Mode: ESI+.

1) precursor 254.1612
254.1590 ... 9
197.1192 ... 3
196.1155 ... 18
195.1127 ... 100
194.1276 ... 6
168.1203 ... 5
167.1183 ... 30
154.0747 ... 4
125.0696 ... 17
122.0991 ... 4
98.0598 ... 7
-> Tentatively Verpacamide A, NC(N)=NCCCC1NC(=O)C2CCCN2C1=O or a related isomer (C11H19N5O2, [M+H]+). Class: Carboxylic acids and derivatives. (p = 0.66). Elutes at 0.3 min.
Assigned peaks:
  m/z 98.0598 C5H8NO+
  m/z 167.1183 C9H15N2O+ (loss of C2H5N3O)
  m/z 194.1276 C10H16N3O+ (loss of CH4N2O)
  m/z 195.1127 C10H15N2O2+ (loss of CH5N3)
  m/z 254.1590 precursor
Possible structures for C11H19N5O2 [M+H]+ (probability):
  Verpacamide A, NC(N)=NCCCC1NC(=O)C2CCCN2C1=O, p=66%
  not listed, p=34%

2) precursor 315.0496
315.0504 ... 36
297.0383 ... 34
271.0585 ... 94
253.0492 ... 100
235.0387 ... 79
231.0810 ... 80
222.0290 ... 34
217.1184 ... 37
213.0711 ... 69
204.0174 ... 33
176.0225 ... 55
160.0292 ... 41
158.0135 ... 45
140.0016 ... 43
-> Neutral losses: H2O to 297.0383. Formula: undetermined. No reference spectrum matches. Elutes at 0.4 min.

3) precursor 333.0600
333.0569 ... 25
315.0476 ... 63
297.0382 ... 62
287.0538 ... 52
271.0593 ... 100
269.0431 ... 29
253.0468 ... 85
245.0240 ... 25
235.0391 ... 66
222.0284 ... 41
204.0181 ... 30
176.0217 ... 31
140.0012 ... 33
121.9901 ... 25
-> Tentative composition C16H13O8+. Another ion of the same compound would help confirm this. Some main peaks are unassigned, so the spectrum may be mixed. Elutes at 0.4 min.

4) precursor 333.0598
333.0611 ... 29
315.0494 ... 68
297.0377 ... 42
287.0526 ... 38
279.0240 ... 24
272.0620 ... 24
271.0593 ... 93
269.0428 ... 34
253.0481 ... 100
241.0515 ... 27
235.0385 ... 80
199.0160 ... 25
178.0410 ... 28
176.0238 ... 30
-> Neutral losses: H2O to 315.0494, 2 H2O to 297.0377, CH2O2 + H2O to 269.0428. Tentative formulas, best first: C10H14N4O7P+ (84% of fragment height). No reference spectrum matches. Elutes at 0.5 min.

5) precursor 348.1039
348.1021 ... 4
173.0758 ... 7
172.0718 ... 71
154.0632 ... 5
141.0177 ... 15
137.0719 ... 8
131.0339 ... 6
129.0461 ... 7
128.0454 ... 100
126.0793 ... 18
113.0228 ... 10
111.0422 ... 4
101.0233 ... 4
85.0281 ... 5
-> Likely Cc1ncc([N+](=O)[O-])n1CCOC1OC(C(=O)O)C(O)C(O)C1O or a close isomer (C12H17N3O9, [M+H]+). Class: Organooxygen compounds. (p = 0.77). Elutes at 0.6 min.
Assigned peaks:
  m/z 85.0281 C4H5O2+
  m/z 101.0233 C4H5O3+
  m/z 113.0228 C5H5O3+
  m/z 128.0454 C4H6N3O2+
  m/z 131.0339 C5H7O4+
  m/z 141.0177 C6H5O4+
  m/z 172.0718 C6H10N3O3+
  m/z 348.1021 precursor
Possible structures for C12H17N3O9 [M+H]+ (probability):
  Cc1ncc([N+](=O)[O-])n1CCOC1OC(C(=O)O)C(O)C(O)C1O, p=77%
  not listed, p=23%

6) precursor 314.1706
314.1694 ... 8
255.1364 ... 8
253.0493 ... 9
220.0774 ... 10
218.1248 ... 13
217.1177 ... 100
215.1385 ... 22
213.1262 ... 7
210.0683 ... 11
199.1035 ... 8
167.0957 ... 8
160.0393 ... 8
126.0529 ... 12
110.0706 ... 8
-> Tentative composition C14H24N3O5+. (p = 0.52). Elutes at 0.6 min.
Assigned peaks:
  m/z 110.0706 C5H8N3+
  m/z 160.0393 C9H6NO2+
  m/z 215.1385 C10H19N2O3+ (loss of C4H5NO2)
  m/z 217.1177 C9H17N2O4+ (loss of C5H7NO)
  m/z 314.1694 precursor
Possible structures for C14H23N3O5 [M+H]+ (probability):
  Pro-Pro-Thr, CC(O)C(NC(=O)C1CCCN1C(=O)C1CCCN1)C(=O)O, p=10%
  O=C(O)C(CCO)NC(=O)C1CCCN1C(=O)C1CCCN1 (in silico), p=6%
  Pro-Thr-Pro, CC(O)C(NC(=O)C1CCCN1)C(=O)N1CCCC1C(=O)O, p=5%
  not listed, p=79%

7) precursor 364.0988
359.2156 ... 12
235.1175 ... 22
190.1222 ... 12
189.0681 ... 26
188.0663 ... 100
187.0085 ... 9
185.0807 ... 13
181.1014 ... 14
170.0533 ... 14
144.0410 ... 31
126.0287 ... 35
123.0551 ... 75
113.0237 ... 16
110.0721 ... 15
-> Tentative composition C12H18N3O10+. (p = 0.59). Elutes at 0.6 min.
Assigned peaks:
  m/z 113.0237 C5H5O3+
  m/z 123.0551 C6H7N2O+
  m/z 126.0287 C4H4N3O2+
  m/z 144.0410 C4H6N3O3+
  m/z 185.0807 C9H13O4+
  m/z 187.0085 C3H7O9+
  m/z 188.0663 C6H10N3O4+
Possible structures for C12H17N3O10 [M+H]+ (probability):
  O=C(O)C1OC(OCCn2c([N+](=O)[O-])cnc2CO)C(O)C(O)C1O, p=40%
  O=C(O)C1OC(OCc2ncc([N+](=O)[O-])n2CCO)C(O)C(O)C1O (in silico), p=3%
  not listed, p=57%

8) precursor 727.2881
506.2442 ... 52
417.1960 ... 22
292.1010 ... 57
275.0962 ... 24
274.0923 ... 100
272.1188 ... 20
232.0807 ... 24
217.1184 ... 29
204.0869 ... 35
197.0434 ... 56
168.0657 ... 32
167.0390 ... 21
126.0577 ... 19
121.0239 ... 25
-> Small ions: 168.0657 C8H10NO3+. Formula: undetermined. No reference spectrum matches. Elutes at 0.6 min.

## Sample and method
Source: Mus musculus
Mass spectrometer: impact
This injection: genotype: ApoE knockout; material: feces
Data set: ApoE-Knockout Mice Hypoxia Antibiotics
